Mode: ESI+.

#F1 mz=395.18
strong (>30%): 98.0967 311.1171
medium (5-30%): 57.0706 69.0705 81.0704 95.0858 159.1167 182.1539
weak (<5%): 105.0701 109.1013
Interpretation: Low-mass fragments fit 159.1167 C12H15+, 98.0967 C6H12N+, 95.0858 C7H11+, 81.0704 C6H9+, 69.0705 C5H9+, 57.0706 C4H9+. No formula scored well. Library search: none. Elutes at 498 s.

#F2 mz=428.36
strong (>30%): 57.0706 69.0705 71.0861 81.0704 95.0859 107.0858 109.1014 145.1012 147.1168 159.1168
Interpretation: Ion formula probably C29H47O2+. What was isolated is the M+1 isotope of that ion. (p = 0.90). Elutes at 502 s.

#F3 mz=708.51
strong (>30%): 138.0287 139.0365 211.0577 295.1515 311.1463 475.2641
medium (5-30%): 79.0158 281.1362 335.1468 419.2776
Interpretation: No formula scored well. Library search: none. Elutes at 498 s.

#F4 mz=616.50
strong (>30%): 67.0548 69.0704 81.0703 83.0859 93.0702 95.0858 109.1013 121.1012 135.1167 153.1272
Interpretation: Ion formula probably C39H67O5+. Elutes at 510 s.

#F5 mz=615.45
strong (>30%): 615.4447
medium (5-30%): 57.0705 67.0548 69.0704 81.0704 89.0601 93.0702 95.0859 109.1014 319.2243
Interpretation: Low-mass fragments fit 109.1014 C8H13+, 95.0859 C7H11+, 93.0702 C7H9+, 89.0601 C4H9O2+, 81.0704 C6H9+, 69.0704 C5H9+, 67.0548 C5H7+, 57.0705 C4H9+. Often a marker: 89.0601 (polyethylene glycol unit); isomers are possible. No formula scored well. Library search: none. Elutes at 504 s.

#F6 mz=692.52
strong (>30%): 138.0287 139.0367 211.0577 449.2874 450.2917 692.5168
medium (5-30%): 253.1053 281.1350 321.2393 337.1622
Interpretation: No formula scored well. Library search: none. Elutes at 501 s.

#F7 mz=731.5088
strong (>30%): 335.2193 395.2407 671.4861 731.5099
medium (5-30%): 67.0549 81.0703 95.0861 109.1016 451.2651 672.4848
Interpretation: Low-mass fragments fit 109.1016 C8H13+, 95.0861 C7H11+, 81.0703 C6H9+, 67.0549 C5H7+. No formula scored well. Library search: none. Elutes at 499 s.

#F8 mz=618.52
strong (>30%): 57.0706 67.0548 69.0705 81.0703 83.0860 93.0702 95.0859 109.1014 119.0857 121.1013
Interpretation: Low-mass fragments fit 121.1013 C9H13+, 119.0857 C9H11+, 109.1014 C8H13+, 95.0859 C7H11+, 93.0702 C7H9+, 83.0860 C6H11+, 81.0703 C6H9+, 69.0705 C5H9+, 67.0548 C5H7+, 57.0706 C4H9+. No formula scored well. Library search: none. Elutes at 504 s.

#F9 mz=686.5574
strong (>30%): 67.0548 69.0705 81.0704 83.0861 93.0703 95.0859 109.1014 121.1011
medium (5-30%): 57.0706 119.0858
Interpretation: Low-mass fragments fit 121.1011 C9H13+, 119.0858 C9H11+, 109.1014 C8H13+, 95.0859 C7H11+, 93.0703 C7H9+, 83.0861 C6H11+, 81.0704 C6H9+, 69.0705 C5H9+, 67.0548 C5H7+, 57.0706 C4H9+. No formula scored well. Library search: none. Elutes at 502 s.

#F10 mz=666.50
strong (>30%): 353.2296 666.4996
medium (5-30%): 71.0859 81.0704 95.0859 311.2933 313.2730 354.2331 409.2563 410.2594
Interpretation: Ion formula probably C37H70NaO8+. What was isolated is the M+1 isotope of that ion. (p = 0.76). Elutes at 502 s.

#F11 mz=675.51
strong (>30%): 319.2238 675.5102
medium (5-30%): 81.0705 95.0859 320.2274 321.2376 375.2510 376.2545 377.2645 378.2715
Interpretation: Low-mass fragments fit 95.0859 C7H11+, 81.0705 C6H9+. No formula scored well. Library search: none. Elutes at 509 s.

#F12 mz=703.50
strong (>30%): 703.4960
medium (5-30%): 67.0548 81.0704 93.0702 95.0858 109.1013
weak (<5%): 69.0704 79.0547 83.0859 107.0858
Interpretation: Low-mass fragments fit 109.1013 C8H13+, 107.0858 C8H11+, 95.0858 C7H11+, 93.0702 C7H9+, 83.0859 C6H11+, 81.0704 C6H9+, 79.0547 C6H7+, 69.0704 C5H9+, 67.0548 C5H7+. No formula scored well. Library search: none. Elutes at 498 s.

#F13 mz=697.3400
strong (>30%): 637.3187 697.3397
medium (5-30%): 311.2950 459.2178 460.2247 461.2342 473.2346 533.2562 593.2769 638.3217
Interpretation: No formula scored well. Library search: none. Elutes at 506 s.

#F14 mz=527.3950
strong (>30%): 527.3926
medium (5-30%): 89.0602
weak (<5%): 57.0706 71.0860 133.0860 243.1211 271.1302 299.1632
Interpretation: Low-mass fragments fit 133.0860 C6H13O3+, 89.0602 C4H9O2+, 57.0706 C4H9+. Often a marker: 133.0860 (polyethylene glycol unit), 89.0602 (polyethylene glycol unit); isomers are possible. No formula scored well. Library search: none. Elutes at 507 s.

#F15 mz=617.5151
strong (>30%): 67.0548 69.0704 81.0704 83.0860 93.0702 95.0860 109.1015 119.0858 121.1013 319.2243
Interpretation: Low-mass fragments fit 121.1013 C9H13+, 119.0858 C9H11+, 109.1015 C8H13+, 95.0860 C7H11+, 93.0702 C7H9+, 83.0860 C6H11+, 81.0704 C6H9+, 69.0704 C5H9+, 67.0548 C5H7+. No formula scored well. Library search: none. Elutes at 502 s.

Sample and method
Organism: Euphorbiaceae
Mass spectrometer: Q-Exactive Plus
Preparation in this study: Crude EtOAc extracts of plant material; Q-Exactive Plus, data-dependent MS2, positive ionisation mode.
Extract: ethyl acetate
Method: Q-Exactive Plus, ddMS2, positive mode
Setting: New Caledonia
Material: plant crude extract
Data set: New Caledonian Euphorbiaceae part1
Tags: euphorbiaceae, new-caledonia
